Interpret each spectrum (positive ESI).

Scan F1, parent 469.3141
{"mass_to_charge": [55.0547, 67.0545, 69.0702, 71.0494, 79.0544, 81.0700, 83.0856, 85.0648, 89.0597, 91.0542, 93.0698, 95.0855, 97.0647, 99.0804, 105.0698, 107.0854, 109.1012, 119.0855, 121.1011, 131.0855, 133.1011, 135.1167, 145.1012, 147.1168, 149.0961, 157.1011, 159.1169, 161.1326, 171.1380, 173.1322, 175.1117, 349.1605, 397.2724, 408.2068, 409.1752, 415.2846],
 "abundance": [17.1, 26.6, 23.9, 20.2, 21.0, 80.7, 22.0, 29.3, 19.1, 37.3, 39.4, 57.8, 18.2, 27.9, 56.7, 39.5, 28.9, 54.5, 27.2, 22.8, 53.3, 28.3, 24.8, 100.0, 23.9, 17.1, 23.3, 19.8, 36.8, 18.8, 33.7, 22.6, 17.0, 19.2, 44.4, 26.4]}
Fragments with one fitting formula: 173.1322 C13H17+, 161.1326 C12H17+, 159.1169 C12H15+, 157.1011 C12H13+, 149.0961 C10H13O+, 147.1168 C11H15+, 145.1012 C11H13+, 135.1167 C10H15+, 131.0855 C10H11+, 121.1011 C9H13+, 119.0855 C9H11+, 109.1012 C8H13+, 107.0854 C8H11+, 105.0698 C8H9+, 95.0855 C7H11+, 93.0698 C7H9+, 91.0542 C7H7+, 89.0597 C4H9O2+, 85.0648 C5H9O+, 83.0856 C6H11+, 81.0700 C6H9+, 79.0544 C6H7+, 71.0494 C4H7O+, 69.0702 C5H9+, 67.0545 C5H7+, 55.0547 C4H7+. Tentative formulas, best first: C26H45O7+, score 0.31. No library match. Observed at 304 s.

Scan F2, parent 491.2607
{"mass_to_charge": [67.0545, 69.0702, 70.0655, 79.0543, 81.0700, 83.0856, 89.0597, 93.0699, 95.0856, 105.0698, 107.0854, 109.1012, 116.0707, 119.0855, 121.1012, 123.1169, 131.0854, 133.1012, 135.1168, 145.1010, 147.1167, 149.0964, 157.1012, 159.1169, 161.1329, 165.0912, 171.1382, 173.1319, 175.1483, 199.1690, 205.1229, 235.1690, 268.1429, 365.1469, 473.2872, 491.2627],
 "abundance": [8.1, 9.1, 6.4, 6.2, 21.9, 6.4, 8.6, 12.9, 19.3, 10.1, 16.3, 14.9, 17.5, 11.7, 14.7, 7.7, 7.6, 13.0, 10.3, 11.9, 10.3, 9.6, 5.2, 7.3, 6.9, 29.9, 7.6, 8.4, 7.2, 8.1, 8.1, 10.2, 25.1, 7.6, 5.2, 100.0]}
Fragments with one fitting formula: 173.1319 C13H17+, 171.1382 C10H19O2+, 161.1329 C12H17+, 159.1169 C12H15+, 157.1012 C12H13+, 149.0964 C10H13O+, 147.1167 C11H15+, 145.1010 C11H13+, 135.1168 C10H15+, 131.0854 C10H11+, 123.1169 C9H15+, 121.1012 C9H13+, 119.0855 C9H11+, 116.0707 C5H10NO2+, 109.1012 C8H13+, 107.0854 C8H11+, 105.0698 C8H9+, 95.0856 C7H11+, 93.0699 C7H9+, 89.0597 C4H9O2+, 83.0856 C6H11+, 81.0700 C6H9+, 79.0543 C6H7+, 70.0655 C4H8N+, 69.0702 C5H9+, 67.0545 C5H7+. Tentative formulas, best first: C22H39N2O10+, score 0.21. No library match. Observed at 312 s.

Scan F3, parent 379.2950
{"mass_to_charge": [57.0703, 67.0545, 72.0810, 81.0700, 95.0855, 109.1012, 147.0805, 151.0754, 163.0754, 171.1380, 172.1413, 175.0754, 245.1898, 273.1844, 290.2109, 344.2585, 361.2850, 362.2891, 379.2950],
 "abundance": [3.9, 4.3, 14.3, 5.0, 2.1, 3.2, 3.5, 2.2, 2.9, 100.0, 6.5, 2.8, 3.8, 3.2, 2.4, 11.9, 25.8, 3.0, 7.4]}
Ion formula probably C22H39N2O3+. This scan alone may not settle the call. Confidence 0.75. Observed at 311 s.
Peak formulas, by exact mass: 67.0545 C5H7+ | 72.0810 C4H10N+ | 81.0700 C6H9+ | 171.1380 C10H19O2+ | 344.2585 C22H34NO2+ loss of H2O + NH3 | 361.2850 C22H37N2O2+ loss of H2O | 379.2950 C22H39N2O3+ (precursor)

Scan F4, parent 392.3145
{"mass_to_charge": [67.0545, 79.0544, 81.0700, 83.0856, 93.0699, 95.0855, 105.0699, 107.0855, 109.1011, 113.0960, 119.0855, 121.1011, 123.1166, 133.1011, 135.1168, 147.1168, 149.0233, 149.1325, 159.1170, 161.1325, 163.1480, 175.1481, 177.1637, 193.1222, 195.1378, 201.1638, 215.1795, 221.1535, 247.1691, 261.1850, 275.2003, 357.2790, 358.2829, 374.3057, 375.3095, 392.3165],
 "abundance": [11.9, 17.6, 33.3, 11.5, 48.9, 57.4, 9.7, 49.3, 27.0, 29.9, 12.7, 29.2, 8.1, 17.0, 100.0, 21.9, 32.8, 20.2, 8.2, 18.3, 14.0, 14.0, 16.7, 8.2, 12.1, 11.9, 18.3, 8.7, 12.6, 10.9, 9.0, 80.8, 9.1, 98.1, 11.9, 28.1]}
[M+H]+ of C24H41NO3; a weak lead is CC(CCC(=O)O)C1CCC2C3C(O)CC4CC(N)CCC4(C)C3CCC12C or something close to it. Class: Steroids and steroid derivatives. Confidence 0.51. Observed at 307 s.
Peak formulas, by exact mass: 67.0545 C5H7+ | 79.0544 C6H7+ | 81.0700 C6H9+ | 83.0856 C6H11+ | 93.0699 C7H9+ | 95.0855 C7H11+ | 105.0699 C8H9+ | 107.0855 C8H11+ | 109.1011 C8H13+ | 113.0960 C7H13O+ | 119.0855 C9H11+ | 121.1011 C9H13+ | 123.1166 C9H15+ | 135.1168 C10H15+ | 147.1168 C11H15+ | 149.0233 C8H5O3+ | 149.1325 C11H17+ | 159.1170 C12H15+ | 161.1325 C12H17+ | 163.1480 C12H19+ | 175.1481 C13H19+ | 177.1637 C13H21+ | 193.1222 C12H17O2+ loss of C12H25NO | 195.1378 C12H19O2+ loss of C12H23NO | 201.1638 C15H21+ loss of C9H21NO3 | 215.1795 C16H23+ loss of C8H19NO3 | 221.1535 C14H21O2+ loss of C10H21NO | 247.1691 C16H23O2+ loss of C8H19NO | 261.1850 C17H25O2+ loss of C7H17NO | 275.2003 C18H27O2+ loss of C6H15NO | 357.2790 C24H37O2+ loss of H2O + NH3 | 374.3057 C24H40NO2+ loss of H2O | 392.3165 C24H42NO3+ (precursor)
Structure candidates for C24H41NO3 [M+H]+, most likely first: CC(CCC(=O)O)C1CCC2C3C(O)CC4CC(N)CCC4(C)C3CCC12C (0.12) | CC(CCC(=O)O)C1CCC2C3CCC4CC(N)CCC4(C)C3CC(O)C12C (0.08) | not listed (0.80)

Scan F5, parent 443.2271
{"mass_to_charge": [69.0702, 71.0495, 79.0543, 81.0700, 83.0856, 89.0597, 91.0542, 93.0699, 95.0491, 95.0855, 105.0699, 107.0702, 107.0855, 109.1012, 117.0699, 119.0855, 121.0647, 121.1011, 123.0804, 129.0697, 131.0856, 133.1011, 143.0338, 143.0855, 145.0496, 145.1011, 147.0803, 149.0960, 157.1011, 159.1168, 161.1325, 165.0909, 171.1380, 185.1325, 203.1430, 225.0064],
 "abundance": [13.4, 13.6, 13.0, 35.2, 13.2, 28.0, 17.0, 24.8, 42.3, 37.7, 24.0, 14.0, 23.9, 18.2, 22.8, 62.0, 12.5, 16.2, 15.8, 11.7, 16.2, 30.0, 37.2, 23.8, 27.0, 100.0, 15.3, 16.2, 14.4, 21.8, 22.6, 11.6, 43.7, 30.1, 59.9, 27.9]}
C22H35O9+; most likely C22H34O9 as [M+H]+. No structure assigned. Confidence 0.84. Observed at 304 s.
Peak formulas, by exact mass: 69.0702 C5H9+ | 71.0495 C4H7O+ | 79.0543 C6H7+ | 81.0700 C6H9+ | 83.0856 C6H11+ | 89.0597 C4H9O2+ | 91.0542 C7H7+ | 93.0699 C7H9+ | 95.0491 C6H7O+ | 95.0855 C7H11+ | 105.0699 C8H9+ | 107.0702 C4H11O3+ | 107.0855 C8H11+ | 109.1012 C8H13+ | 117.0699 C9H9+ | 119.0855 C9H11+ | 121.0647 C8H9O+ | 121.1011 C9H13+ | 123.0804 C8H11O+ | 129.0697 C10H9+ | 131.0856 C10H11+ | 143.0338 C6H7O4+ | 143.0855 C11H11+ | 145.0496 C6H9O4+ | 145.1011 C11H13+ | 147.0803 C10H11O+ | 149.0960 C10H13O+ | 157.1011 C12H13+ | 159.1168 C12H15+ | 161.1325 C12H17+ | 165.0909 C10H13O2+ | 171.1380 C10H19O2+ | 185.1325 C14H17+ | 203.1430 C14H19O+

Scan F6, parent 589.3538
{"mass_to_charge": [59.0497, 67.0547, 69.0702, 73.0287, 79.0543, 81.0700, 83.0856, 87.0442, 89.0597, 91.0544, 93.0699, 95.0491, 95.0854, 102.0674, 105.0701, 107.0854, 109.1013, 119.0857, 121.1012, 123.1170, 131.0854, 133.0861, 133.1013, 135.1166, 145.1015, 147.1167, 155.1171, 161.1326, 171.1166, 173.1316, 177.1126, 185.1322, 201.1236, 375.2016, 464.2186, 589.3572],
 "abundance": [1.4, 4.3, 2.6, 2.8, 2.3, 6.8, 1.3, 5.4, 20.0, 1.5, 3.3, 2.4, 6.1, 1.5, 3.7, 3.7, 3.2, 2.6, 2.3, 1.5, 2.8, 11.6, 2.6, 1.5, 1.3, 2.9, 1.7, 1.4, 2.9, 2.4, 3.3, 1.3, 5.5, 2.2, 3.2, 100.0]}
Fragments with one fitting formula: 173.1316 C13H17+, 171.1166 C13H15+, 161.1326 C12H17+, 147.1167 C11H15+, 145.1015 C11H13+, 135.1166 C10H15+, 131.0854 C10H11+, 123.1170 C9H15+, 121.1012 C9H13+, 119.0857 C9H11+, 109.1013 C8H13+, 107.0854 C8H11+, 105.0701 C8H9+, 95.0854 C7H11+, 95.0491 C6H7O+, 93.0699 C7H9+, 91.0544 C7H7+, 89.0597 C4H9O2+, 87.0442 C4H7O2+, 83.0856 C6H11+, 81.0700 C6H9+, 79.0543 C6H7+, 73.0287 C3H5O2+, 69.0702 C5H9+, 67.0547 C5H7+, 59.0497 C3H7O+. No confident formula. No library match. Observed at 305 s.

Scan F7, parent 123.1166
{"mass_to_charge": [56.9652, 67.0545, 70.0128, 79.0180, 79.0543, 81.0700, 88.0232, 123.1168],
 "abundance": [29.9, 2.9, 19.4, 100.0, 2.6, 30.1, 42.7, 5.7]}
Ion formula probably C9H15+. Much of the strong signal is not assigned to this ion. Observed at 314 s.

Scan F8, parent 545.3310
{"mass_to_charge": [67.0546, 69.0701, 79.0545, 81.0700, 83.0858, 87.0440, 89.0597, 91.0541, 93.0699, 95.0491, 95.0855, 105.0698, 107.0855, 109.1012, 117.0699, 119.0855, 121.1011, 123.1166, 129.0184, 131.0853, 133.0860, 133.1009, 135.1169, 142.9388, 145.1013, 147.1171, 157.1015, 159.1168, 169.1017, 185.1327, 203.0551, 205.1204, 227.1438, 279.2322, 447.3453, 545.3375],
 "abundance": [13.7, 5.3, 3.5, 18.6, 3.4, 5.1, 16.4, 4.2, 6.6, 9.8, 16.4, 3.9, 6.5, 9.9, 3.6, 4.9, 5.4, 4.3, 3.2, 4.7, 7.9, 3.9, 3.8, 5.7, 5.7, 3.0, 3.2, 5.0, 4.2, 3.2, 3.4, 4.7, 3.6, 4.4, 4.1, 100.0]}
Tentative formulas, best first: C28H49O10+, score 0.77. Under C28H49O10+: main product ions: 279.2322 C18H31O2+, 227.1438 C16H19O+, 203.0551 C8H11O6+, 185.1327 C14H17+, 169.1017 C13H13+, 159.1168 C12H15+, 157.1015 C12H13+, 147.1171 C11H15+, 145.1013 C11H13+, 135.1169 C10H15+, 131.0853 C10H11+, 129.0184 C5H5O4+, 123.1166 C9H15+, 121.1011 C9H13+, 119.0855 C9H11+, 117.0699 C9H9+, 109.1012 C8H13+, 107.0855 C8H11+, 105.0698 C8H9+, 95.0855 C7H11+, 95.0491 C6H7O+, 93.0699 C7H9+, 91.0541 C7H7+, 89.0597 C4H9O2+, 87.0440 C4H7O2+, 83.0858 C6H11+, 81.0700 C6H9+, 79.0545 C6H7+, 69.0701 C5H9+, 67.0546 C5H7+. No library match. Observed at 305 s.

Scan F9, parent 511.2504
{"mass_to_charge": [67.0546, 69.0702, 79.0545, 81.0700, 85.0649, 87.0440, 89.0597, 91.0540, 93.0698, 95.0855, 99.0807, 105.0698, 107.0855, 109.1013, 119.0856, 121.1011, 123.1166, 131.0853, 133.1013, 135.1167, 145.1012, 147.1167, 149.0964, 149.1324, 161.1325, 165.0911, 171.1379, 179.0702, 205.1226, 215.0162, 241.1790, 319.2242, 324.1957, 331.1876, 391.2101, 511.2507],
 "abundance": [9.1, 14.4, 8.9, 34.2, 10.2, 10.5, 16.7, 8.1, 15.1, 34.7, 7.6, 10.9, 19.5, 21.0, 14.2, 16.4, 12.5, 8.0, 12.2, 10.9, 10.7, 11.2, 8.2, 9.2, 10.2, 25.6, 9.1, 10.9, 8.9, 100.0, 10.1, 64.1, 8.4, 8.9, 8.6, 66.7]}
C24H40NaO10+; most likely C24H40O10 as [M+Na]+. No structure assigned. Confidence 0.89. Observed at 309 s.
Peak formulas, by exact mass: 67.0546 C5H7+ | 69.0702 C5H9+ | 79.0545 C6H7+ | 81.0700 C6H9+ | 85.0649 C5H9O+ | 87.0440 C4H7O2+ | 89.0597 C4H9O2+ | 91.0540 C7H7+ | 93.0698 C7H9+ | 95.0855 C7H11+ | 99.0807 C6H11O+ | 105.0698 C8H9+ | 107.0855 C8H11+ | 109.1013 C8H13+ | 119.0856 C9H11+ | 121.1011 C9H13+ | 123.1166 C9H15+ | 131.0853 C10H11+ | 135.1167 C10H15+ | 145.1012 C11H13+ | 147.1167 C11H15+ | 149.0964 C10H13O+ | 149.1324 C11H17+ | 161.1325 C12H17+ | 165.0911 C10H13O2+ | 171.1379 C10H19O2+ | 179.0702 C10H11O3+ | 205.1226 C13H17O2+ | 215.0162 C6H8NaO7+ | 241.1790 C14H25O3+ | 319.2242 C18H32NaO3+ loss of C6H8O7 | 331.1876 C18H28NaO4+ loss of C6H12O6 | 511.2507 C24H40NaO10+ (precursor)

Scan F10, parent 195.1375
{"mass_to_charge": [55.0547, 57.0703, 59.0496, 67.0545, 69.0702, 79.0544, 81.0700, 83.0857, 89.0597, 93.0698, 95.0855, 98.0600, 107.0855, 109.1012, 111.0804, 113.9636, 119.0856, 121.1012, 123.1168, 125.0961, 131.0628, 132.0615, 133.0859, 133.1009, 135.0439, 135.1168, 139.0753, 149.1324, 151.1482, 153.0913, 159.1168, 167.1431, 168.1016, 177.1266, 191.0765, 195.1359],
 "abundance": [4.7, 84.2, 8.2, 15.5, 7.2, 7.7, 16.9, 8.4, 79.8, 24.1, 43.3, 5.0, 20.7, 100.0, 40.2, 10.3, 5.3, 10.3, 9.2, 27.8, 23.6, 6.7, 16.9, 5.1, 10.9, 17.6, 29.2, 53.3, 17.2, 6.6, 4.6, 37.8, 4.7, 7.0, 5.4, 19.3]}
C12H19O2+; most likely C12H18O2 as [M+H]+. No structure assigned. Confidence 0.88. Observed at 307 s.
Peak formulas, by exact mass: 55.0547 C4H7+ loss of C8H12O2 | 57.0703 C4H9+ loss of C8H10O2 | 59.0496 C3H7O+ loss of C9H12O | 67.0545 C5H7+ loss of C7H12O2 | 69.0702 C5H9+ loss of C7H10O2 | 79.0544 C6H7+ loss of C6H12O2 | 81.0700 C6H9+ loss of C6H10O2 | 83.0857 C6H11+ loss of C6H8O2 | 93.0698 C7H9+ loss of C5H10O2 | 95.0855 C7H11+ loss of C5H8O2 | 107.0855 C8H11+ loss of C4H8O2 | 109.1012 C8H13+ loss of C4H6O2 | 111.0804 C7H11O+ loss of C5H8O | 119.0856 C9H11+ loss of C3H8O2 | 121.1012 C9H13+ loss of C3H6O2 | 123.1168 C9H15+ loss of C3H4O2 | 125.0961 C8H13O+ loss of C4H6O | 135.1168 C10H15+ loss of C2H4O2 | 139.0753 C8H11O2+ loss of C4H8 | 149.1324 C11H17+ loss of CH2O2 | 151.1482 C11H19+ loss of CO2 | 153.0913 C9H13O2+ loss of C3H6 | 159.1168 C12H15+ loss of 2 H2O | 167.1431 C11H19O+ loss of CO | 177.1266 C12H17O+ loss of H2O | 195.1359 C12H19O2+ (precursor)

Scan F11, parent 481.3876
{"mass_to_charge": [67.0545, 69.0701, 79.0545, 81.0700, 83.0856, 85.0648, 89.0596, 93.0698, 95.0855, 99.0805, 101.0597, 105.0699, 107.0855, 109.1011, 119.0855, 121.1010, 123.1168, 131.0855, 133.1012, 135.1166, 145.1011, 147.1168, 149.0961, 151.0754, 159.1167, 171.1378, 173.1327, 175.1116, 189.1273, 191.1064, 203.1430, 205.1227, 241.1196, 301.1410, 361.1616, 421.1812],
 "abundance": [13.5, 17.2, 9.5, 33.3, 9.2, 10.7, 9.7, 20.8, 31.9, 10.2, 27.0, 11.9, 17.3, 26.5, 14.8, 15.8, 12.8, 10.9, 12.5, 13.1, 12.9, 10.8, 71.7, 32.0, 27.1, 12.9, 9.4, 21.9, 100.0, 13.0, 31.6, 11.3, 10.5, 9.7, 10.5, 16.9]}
C29H53O5+; most likely C29H52O5 as [M+H]+. No structure assigned. Confidence 0.75. Observed at 307 s.
Peak formulas, by exact mass: 67.0545 C5H7+ | 69.0701 C5H9+ | 79.0545 C6H7+ | 81.0700 C6H9+ | 83.0856 C6H11+ | 85.0648 C5H9O+ | 93.0698 C7H9+ | 95.0855 C7H11+ | 99.0805 C6H11O+ | 101.0597 C5H9O2+ | 105.0699 C8H9+ | 107.0855 C8H11+ | 109.1011 C8H13+ | 119.0855 C9H11+ | 121.1010 C9H13+ | 123.1168 C9H15+ | 131.0855 C10H11+ | 135.1166 C10H15+ | 145.1011 C11H13+ | 147.1168 C11H15+ | 149.0961 C10H13O+ | 151.0754 C9H11O2+ | 159.1167 C12H15+ | 171.1378 C10H19O2+ | 173.1327 C13H17+ | 175.1116 C12H15O+ | 189.1273 C13H17O+ | 191.1064 C12H15O2+ | 203.1430 C14H19O+ | 205.1227 C13H17O2+

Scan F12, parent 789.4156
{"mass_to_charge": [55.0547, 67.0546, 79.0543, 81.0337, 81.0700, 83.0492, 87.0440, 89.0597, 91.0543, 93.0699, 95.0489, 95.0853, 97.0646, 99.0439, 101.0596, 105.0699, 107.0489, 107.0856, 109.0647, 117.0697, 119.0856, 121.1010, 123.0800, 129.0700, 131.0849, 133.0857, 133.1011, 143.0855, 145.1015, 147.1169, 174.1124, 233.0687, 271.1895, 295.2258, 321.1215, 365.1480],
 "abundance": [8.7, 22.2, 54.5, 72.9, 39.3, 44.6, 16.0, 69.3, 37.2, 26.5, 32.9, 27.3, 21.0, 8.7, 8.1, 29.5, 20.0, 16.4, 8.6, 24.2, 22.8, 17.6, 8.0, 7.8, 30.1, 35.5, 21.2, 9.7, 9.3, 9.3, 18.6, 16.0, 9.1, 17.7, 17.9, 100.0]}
Fragments with one fitting formula: 147.1169 C11H15+, 145.1015 C11H13+, 143.0855 C11H11+, 131.0849 C10H11+, 129.0700 C10H9+, 121.1010 C9H13+, 119.0856 C9H11+, 117.0697 C9H9+, 107.0856 C8H11+, 105.0699 C8H9+, 95.0853 C7H11+, 93.0699 C7H9+, 91.0543 C7H7+, 89.0597 C4H9O2+, 87.0440 C4H7O2+, 83.0492 C5H7O+, 81.0700 C6H9+, 81.0337 C5H5O+, 79.0543 C6H7+, 67.0546 C5H7+, 55.0547 C4H7+. No confident formula. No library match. Observed at 313 s.

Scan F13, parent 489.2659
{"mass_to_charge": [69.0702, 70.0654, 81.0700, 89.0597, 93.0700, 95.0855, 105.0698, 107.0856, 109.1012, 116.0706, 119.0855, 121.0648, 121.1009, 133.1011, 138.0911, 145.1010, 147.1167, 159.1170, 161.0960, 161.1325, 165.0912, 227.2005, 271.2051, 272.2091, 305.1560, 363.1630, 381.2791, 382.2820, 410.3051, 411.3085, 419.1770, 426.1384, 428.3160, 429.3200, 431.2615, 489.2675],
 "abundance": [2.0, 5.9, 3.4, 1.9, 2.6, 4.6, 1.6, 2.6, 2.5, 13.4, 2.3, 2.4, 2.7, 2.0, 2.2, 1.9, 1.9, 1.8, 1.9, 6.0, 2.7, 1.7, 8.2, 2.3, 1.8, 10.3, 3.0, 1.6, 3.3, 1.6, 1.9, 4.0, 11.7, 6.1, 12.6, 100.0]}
Fragments with one fitting formula: 161.1325 C12H17+, 159.1170 C12H15+, 147.1167 C11H15+, 145.1010 C11H13+, 121.1009 C9H13+, 121.0648 C8H9O+, 119.0855 C9H11+, 116.0706 C5H10NO2+, 109.1012 C8H13+, 107.0856 C8H11+, 105.0698 C8H9+, 95.0855 C7H11+, 93.0700 C7H9+, 89.0597 C4H9O2+, 81.0700 C6H9+, 70.0654 C4H8N+, 69.0702 C5H9+. No confident formula. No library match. Observed at 315 s.

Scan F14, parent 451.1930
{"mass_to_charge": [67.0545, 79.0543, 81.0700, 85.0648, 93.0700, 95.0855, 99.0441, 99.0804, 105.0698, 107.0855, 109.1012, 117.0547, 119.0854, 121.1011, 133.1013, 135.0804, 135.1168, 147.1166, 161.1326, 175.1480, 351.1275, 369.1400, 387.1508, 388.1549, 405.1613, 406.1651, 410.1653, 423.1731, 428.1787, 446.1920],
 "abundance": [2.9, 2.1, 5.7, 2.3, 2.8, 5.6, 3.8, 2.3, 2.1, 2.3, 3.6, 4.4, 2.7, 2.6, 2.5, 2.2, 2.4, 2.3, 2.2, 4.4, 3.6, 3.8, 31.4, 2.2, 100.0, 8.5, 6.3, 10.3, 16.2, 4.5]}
Fragments with one fitting formula: 95.0855 C7H11+, 81.0700 C6H9+. No confident formula. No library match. Observed at 316 s.

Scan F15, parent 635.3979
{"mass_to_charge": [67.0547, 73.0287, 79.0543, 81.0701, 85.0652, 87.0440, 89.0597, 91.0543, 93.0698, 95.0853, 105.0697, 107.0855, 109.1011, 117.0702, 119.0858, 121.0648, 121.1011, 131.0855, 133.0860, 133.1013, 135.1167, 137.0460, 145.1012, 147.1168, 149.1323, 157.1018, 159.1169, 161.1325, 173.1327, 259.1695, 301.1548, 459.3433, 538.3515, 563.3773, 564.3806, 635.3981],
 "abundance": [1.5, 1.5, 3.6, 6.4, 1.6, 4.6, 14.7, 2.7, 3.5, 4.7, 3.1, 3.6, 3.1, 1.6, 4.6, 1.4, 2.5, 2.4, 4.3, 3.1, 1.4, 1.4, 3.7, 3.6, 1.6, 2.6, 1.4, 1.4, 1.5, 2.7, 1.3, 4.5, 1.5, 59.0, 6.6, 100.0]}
Tentatively CCCCCCCC(=O)OCCOCCOCCOCCOCCOCCOCCOCCOCCOCCOCC (C30H60O12, [M+Na]+). Another ion of the same compound would help confirm this. Confidence 0.54. Observed at 313 s.
Peak formulas, by exact mass: 79.0543 C6H7+ | 81.0701 C6H9+ | 87.0440 C4H7O2+ | 89.0597 C4H9O2+ | 91.0543 C7H7+ | 93.0698 C7H9+ | 95.0853 C7H11+ | 105.0697 C8H9+ | 107.0855 C8H11+ | 109.1011 C8H13+ | 119.0858 C9H11+ | 121.1011 C9H13+ | 131.0855 C10H11+ | 145.1012 C11H13+ | 147.1168 C11H15+ | 157.1018 C12H13+ | 259.1695 C17H23O2+ | 635.3981 C30H60NaO12+ (precursor)

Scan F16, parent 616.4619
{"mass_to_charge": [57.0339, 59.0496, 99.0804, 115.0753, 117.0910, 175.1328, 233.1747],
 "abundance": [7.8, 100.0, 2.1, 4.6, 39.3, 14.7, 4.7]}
Likely PPG (10), CC(O)COC(C)COC(C)COC(C)COC(C)COC(C)COC(C)COC(C)COC(C)COC(C)CO (C30H62O11, [M+NH4]+). Class: Organooxygen compounds. Confidence 0.81. Observed at 311 s.
Peak formulas, by exact mass: 57.0339 C3H5O+ | 59.0496 C3H7O+ | 115.0753 C6H11O2+ | 117.0910 C6H13O2+ | 175.1328 C9H19O3+ | 233.1747 C12H25O4+
Structure candidates for C30H62O11 [M+NH4]+, most likely first: PPG (10), CC(O)COC(C)COC(C)COC(C)COC(C)COC(C)COC(C)COC(C)COC(C)COC(C)CO (0.81) | CC(O)COC(C)COC(C)COC(C)COC(C)COCC(C)OCC(C)OCC(C)OCC(C)OCC(C)O (0.06) | not listed (0.13)

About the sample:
Sample origin: Homo sapiens
Acquired on: Q Exactive
Study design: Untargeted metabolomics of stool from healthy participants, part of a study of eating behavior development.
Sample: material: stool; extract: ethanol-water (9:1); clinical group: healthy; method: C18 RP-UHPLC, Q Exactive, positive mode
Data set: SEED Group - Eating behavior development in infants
Tags: Metabolomics
